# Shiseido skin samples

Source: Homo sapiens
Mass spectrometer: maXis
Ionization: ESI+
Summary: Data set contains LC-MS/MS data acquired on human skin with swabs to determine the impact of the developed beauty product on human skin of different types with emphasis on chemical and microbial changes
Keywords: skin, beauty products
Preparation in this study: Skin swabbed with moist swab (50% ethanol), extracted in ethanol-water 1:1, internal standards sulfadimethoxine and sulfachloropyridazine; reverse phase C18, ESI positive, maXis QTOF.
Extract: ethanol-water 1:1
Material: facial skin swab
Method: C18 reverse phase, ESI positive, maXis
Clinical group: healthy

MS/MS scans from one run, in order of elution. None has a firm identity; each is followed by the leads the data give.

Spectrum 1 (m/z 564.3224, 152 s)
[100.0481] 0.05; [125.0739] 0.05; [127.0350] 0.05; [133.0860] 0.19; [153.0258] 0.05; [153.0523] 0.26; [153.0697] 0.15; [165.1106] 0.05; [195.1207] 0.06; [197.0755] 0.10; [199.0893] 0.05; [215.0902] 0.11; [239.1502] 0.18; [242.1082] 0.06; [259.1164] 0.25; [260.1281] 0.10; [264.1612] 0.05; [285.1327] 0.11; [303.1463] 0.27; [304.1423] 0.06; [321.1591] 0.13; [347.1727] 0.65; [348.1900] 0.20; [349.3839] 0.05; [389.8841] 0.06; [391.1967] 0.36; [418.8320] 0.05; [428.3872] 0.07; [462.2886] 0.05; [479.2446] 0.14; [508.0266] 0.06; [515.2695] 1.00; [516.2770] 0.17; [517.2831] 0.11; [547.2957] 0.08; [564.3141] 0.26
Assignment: No annotation.

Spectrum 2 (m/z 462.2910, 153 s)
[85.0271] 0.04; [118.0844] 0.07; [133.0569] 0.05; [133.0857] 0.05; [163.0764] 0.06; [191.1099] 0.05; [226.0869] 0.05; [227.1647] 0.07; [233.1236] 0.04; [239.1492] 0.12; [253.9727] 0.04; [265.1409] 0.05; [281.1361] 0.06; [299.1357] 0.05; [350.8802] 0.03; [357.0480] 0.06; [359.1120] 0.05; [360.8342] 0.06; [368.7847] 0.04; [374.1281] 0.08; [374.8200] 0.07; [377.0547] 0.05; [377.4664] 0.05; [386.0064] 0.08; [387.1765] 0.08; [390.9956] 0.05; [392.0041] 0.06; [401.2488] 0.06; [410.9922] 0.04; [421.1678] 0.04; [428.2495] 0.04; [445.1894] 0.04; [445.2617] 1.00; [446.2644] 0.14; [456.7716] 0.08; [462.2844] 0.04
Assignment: Likely formula C19H40O11 ([M+NH4]+, ion C19H44NO11+). Likely class: Glycerolipids. A better scan would help confirm this. Confidence 0.90.
Fragment ions: m/z 133.0857 C6H13O3+; m/z 163.0764 C10H11O2+; m/z 227.1647 C13H23O3+; m/z 239.1492 C10H23O6+; m/z 445.2617 C19H41O11+ (loss of NH3)

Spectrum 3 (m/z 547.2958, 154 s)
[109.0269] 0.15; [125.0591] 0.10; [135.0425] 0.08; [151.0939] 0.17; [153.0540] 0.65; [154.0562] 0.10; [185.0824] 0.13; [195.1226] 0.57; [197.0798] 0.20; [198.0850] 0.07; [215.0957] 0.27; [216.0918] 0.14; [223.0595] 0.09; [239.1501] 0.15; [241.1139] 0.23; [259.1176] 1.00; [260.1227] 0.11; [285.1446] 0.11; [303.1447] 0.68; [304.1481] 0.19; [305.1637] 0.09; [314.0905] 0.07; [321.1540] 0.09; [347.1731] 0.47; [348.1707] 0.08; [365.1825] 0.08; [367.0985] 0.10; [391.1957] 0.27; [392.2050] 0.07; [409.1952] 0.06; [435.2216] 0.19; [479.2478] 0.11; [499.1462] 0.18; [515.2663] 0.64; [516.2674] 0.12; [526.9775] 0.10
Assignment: Precursor loses CH4O to 515.2663.

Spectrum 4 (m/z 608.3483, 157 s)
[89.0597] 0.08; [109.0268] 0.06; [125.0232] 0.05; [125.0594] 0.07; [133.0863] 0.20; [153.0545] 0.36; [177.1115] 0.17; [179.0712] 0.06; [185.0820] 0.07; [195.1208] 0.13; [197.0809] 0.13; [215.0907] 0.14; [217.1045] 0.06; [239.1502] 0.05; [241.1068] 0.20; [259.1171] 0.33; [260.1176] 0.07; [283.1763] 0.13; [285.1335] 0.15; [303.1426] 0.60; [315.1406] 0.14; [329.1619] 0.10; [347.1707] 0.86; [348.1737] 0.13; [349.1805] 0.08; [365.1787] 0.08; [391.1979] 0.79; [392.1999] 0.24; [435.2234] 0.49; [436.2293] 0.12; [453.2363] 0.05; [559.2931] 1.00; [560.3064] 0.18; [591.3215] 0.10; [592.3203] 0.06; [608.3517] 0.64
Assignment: Fragments with one fitting formula: 89.0597 C4H9O2+.

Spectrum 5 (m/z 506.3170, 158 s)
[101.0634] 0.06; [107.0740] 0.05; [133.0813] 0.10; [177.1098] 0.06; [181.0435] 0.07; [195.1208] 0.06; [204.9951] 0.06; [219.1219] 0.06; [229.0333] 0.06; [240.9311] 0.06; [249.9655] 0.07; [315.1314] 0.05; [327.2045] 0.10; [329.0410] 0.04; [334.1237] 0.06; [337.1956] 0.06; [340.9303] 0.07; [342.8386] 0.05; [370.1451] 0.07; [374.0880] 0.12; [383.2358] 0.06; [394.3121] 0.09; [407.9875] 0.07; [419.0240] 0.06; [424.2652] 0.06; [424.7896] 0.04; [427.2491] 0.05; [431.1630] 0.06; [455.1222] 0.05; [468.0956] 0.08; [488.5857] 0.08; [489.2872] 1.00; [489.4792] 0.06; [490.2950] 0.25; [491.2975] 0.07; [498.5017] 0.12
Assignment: Likely formula C21H44O12 ([M+NH4]+, ion C21H48NO12+). Likely class: Glycerolipids. A better scan would help confirm this. Confidence 0.90.
Fragment ions: m/z 195.1208 C8H19O5+; m/z 219.1219 C10H19O5+; m/z 229.0333 C9H9O7+; m/z 327.2045 C14H31O8+ (loss of C7H17NO4); m/z 394.3121 C20H44NO6+ (loss of CH4O6); m/z 427.2491 C19H39O10+ (loss of C2H9NO2); m/z 489.2872 C21H45O12+ (loss of NH3)
Candidates for C21H44O12 [M+NH4]+, with the chance of each: OCCOCCOCCOCCOCCOCC(O)COCCOCCOCCOCCO (in silico), p=6%; OCCOCCOCCOCCOCCOCCOCC(O)COCCOCCOCCO (in silico), p=4%; other, p=90%

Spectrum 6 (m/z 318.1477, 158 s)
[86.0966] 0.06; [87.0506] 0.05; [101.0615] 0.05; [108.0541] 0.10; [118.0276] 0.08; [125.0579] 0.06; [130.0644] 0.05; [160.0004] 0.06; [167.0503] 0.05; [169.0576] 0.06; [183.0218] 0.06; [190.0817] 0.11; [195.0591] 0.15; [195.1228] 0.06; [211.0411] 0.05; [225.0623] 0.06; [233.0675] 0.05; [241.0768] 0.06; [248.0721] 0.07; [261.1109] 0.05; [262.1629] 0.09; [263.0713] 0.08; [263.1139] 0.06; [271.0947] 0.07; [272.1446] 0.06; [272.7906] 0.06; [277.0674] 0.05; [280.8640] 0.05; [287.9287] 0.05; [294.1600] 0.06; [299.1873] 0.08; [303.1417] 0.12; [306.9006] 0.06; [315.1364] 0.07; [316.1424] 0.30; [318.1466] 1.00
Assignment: Precursor loses CH2O2 to 272.1446. Fragments with one fitting formula: 101.0615 C5H9O2+, 86.0966 C5H12N+. Commonly read as 86.0966 (leucine or isoleucine immonium), though other structures fit.

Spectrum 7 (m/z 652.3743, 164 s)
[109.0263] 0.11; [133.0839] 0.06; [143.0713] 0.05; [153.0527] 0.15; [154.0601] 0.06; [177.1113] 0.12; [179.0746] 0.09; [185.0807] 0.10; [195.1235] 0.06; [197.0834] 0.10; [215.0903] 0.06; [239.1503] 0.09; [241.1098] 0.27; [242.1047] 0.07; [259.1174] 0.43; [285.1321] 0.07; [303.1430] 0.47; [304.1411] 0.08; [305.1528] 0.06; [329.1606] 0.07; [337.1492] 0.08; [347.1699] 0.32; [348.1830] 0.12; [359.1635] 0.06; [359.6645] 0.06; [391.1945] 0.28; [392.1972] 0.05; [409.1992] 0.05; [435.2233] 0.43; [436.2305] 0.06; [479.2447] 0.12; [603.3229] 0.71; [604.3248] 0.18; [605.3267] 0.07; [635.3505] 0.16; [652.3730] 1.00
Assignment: Candidate ion formulas, none certain: C33H54N3O10+ (100% of fragment height). Precursor loses NH3 to 635.3505.

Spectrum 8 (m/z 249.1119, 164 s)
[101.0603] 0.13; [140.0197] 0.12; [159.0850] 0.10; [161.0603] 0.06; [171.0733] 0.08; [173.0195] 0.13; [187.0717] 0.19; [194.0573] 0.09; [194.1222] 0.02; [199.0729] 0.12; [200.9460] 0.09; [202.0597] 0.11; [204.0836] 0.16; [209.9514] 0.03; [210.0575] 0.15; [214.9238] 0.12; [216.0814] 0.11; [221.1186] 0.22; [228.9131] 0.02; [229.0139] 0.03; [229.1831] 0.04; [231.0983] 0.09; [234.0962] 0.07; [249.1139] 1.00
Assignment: The ion is C14H17O4+. A better scan would help confirm this.

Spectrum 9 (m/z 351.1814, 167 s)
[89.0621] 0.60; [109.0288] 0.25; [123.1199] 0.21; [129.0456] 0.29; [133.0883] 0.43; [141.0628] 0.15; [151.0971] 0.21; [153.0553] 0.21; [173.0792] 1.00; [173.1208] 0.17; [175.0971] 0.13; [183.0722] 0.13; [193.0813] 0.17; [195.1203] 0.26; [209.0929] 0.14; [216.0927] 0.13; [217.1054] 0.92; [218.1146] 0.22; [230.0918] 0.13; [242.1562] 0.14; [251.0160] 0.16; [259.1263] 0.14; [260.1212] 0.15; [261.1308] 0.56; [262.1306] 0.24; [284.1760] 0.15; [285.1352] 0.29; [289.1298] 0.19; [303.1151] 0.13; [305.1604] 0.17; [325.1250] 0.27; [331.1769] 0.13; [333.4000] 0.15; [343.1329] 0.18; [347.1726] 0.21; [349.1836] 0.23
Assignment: Best ion formula, uncertain: C19H27O6+. The call may need more than this one scan. Some main peaks are unassigned, so the spectrum may be mixed.

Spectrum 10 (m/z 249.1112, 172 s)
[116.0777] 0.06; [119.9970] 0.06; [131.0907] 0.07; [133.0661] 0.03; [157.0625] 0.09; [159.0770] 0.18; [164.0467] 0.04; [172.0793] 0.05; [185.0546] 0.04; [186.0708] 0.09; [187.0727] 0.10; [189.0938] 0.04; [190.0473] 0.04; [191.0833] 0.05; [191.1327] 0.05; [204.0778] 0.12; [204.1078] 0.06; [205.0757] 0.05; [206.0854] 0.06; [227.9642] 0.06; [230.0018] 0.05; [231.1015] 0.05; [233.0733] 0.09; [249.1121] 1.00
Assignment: Best ion formula, uncertain: C14H17O4+. A better scan would help confirm this.

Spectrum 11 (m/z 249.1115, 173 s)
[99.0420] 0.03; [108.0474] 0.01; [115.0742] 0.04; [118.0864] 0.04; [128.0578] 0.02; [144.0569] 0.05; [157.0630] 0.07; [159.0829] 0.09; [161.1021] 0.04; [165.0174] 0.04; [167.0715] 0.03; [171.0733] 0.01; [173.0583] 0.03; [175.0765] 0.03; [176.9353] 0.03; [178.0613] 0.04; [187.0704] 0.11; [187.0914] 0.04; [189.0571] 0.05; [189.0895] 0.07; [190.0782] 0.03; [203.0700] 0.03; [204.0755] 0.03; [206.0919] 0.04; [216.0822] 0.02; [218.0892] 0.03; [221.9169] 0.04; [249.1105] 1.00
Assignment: Best ion formula, uncertain: C14H17O4+.

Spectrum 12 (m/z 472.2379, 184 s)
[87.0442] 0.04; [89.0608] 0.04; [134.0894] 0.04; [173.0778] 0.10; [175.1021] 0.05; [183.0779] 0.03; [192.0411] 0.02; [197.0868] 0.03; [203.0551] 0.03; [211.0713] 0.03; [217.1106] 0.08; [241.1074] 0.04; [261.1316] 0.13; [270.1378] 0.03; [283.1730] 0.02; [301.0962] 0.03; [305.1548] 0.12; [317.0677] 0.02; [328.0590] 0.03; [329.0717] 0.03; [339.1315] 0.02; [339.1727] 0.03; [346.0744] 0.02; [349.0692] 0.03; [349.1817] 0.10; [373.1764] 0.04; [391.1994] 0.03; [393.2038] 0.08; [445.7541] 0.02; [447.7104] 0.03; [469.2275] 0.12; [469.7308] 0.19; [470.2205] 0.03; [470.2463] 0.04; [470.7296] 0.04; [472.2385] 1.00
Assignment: Fragments with one fitting formula: 89.0608 C4H9O2+, 87.0442 C4H7O2+. Commonly read as 89.0608 (polyethylene glycol unit), though other structures fit.

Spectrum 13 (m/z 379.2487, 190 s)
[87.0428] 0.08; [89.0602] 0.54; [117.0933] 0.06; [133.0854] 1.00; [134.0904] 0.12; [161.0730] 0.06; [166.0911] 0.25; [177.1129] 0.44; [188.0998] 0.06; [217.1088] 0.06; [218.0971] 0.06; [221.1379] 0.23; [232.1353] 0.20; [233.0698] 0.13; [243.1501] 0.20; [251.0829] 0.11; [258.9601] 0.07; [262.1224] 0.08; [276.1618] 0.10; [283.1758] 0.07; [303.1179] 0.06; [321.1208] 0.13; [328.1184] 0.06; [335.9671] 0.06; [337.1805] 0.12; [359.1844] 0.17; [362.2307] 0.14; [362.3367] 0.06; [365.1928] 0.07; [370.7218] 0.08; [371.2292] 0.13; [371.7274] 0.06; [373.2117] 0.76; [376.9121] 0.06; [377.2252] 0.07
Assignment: Fragments with one fitting formula: 89.0602 C4H9O2+, 87.0428 C4H7O2+. Commonly read as 89.0602 (polyethylene glycol unit), though other structures fit.

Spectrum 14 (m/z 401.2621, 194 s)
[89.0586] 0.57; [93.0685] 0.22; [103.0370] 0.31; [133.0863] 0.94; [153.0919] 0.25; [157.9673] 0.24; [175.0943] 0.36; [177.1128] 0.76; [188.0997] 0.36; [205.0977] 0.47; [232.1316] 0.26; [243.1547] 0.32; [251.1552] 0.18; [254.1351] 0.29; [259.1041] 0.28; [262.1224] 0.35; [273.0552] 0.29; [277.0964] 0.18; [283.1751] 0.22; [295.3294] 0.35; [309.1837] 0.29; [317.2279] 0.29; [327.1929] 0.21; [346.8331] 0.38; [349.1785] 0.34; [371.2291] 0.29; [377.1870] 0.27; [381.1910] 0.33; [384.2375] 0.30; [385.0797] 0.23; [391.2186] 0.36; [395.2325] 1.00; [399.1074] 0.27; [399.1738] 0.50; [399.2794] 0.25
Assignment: Precursor loses NH3 to 384.2375. Fragments with one fitting formula: 89.0586 C4H9O2+. Commonly read as 89.0586 (polyethylene glycol unit), though other structures fit.

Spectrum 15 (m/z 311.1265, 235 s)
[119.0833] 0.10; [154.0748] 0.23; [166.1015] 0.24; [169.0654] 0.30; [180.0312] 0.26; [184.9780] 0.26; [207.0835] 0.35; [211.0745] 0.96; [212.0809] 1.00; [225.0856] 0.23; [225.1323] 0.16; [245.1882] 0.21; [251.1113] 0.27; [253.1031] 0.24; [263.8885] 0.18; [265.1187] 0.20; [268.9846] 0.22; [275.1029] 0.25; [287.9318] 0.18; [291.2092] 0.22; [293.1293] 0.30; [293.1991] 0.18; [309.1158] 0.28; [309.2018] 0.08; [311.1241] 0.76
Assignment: The ion is C19H19O4+. A better scan would help confirm this. Some main peaks are unassigned, so the spectrum may be mixed.

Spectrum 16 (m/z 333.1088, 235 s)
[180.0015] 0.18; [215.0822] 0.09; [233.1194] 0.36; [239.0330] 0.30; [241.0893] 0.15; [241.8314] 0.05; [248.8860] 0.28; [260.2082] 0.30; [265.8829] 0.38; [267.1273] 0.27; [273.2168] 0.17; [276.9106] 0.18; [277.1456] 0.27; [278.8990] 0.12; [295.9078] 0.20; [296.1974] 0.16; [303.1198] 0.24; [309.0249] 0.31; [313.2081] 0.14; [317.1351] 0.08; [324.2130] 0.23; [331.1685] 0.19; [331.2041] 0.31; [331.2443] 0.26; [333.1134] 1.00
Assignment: The ion is C19H18NaO4+. This ion alone may not settle the call. Some main peaks are unassigned, so the spectrum may be mixed.
